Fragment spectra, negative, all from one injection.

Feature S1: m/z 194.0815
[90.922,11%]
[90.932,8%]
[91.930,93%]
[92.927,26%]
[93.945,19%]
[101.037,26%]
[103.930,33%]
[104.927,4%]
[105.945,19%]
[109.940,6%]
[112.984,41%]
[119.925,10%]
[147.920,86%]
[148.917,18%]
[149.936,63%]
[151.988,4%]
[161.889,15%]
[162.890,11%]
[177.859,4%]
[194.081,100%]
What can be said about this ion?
Likely inorganic or metal-containing ion. The spectrum may be mixed. It comes off at 27.8 min. CE 21.5.

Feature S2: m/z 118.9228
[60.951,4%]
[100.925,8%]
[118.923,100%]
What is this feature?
Likely inorganic or metal-containing ion. A better scan would help confirm this. The spectrum may be mixed. It comes off at 27.9 min. CE 21.5.

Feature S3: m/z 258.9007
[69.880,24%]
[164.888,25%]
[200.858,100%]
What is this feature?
Likely inorganic or metal-containing ion. A better scan would help confirm this. It comes off at 27.9 min. CE 21.5.

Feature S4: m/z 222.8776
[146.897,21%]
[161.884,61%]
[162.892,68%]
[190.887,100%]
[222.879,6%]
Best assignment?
Likely inorganic or metal-containing ion. It comes off at 27.9 min. CE 21.5.

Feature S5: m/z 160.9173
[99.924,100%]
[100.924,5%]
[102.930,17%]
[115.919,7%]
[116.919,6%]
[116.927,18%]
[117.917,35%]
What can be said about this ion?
Likely inorganic or metal-containing ion. The spectrum may be mixed. It comes off at 27.8 min. CE 21.5.

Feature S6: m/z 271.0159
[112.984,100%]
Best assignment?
Likely inorganic or metal-containing ion. It comes off at 27.9 min. CE 21.5.

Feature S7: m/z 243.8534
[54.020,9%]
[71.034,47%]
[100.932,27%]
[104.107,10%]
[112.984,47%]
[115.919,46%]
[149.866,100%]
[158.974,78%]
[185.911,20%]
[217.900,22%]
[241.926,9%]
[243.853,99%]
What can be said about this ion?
Likely inorganic or metal-containing ion. The spectrum may be mixed. It comes off at 27.9 min. CE 21.5.

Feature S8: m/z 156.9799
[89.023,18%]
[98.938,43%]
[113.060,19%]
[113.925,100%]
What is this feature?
Likely inorganic or metal-containing ion. It comes off at 27.9 min. CE 21.5.

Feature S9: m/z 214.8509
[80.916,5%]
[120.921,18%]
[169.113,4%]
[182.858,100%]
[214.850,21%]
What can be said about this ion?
Likely inorganic or metal-containing ion. A better scan would help confirm this. The spectrum may be mixed. It comes off at 27.8 min. CE 21.5.

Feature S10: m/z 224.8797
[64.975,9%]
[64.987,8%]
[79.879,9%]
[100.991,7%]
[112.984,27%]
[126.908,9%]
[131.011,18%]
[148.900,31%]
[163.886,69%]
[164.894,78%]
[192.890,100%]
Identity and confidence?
Likely inorganic or metal-containing ion. It comes off at 27.9 min. CE 21.5.

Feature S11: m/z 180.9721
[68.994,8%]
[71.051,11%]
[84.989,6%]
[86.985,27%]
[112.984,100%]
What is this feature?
Likely inorganic or metal-containing ion. It comes off at 27.8 min. CE 21.5.

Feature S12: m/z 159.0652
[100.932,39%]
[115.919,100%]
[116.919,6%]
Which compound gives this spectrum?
Likely inorganic or metal-containing ion. The spectrum may be mixed. It comes off at 27.8 min. CE 21.5.

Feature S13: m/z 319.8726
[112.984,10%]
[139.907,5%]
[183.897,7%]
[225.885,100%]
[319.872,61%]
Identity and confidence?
Likely inorganic or metal-containing ion. It comes off at 27.9 min. CE 21.5.

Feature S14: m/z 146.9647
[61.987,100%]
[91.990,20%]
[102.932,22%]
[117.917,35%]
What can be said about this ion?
Likely inorganic or metal-containing ion. The spectrum may be mixed. It comes off at 27.8 min. CE 21.5.

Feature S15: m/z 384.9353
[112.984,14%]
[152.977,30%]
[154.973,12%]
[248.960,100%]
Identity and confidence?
Likely inorganic or metal-containing ion. It comes off at 27.9 min. CE 21.5.

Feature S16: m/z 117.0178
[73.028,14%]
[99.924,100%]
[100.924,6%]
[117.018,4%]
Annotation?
Likely inorganic or metal-containing ion. A better scan would help confirm this. The spectrum may be mixed. It comes off at 27.9 min. CE 21.5.

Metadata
Source: Solanum lycopersicum
Instrument: Thermo Q Exactive Plus Orbitrap
Preparation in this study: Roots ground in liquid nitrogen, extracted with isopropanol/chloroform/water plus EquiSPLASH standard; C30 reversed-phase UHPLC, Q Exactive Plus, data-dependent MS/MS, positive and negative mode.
Study design: Lipidome of tomato roots under hypoxia (48 h waterlogging) compared with control plants, analysed by reversed-phase LC-MS/MS. Nine biological replicates per condition, each injected as technical replicates in two polarity runs.
Material: roots
Strain: Moneymaker
Extract: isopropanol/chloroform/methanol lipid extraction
Method: C30 reversed phase, negative mode
Treatment: hypoxia (48 h waterlogging)
Title: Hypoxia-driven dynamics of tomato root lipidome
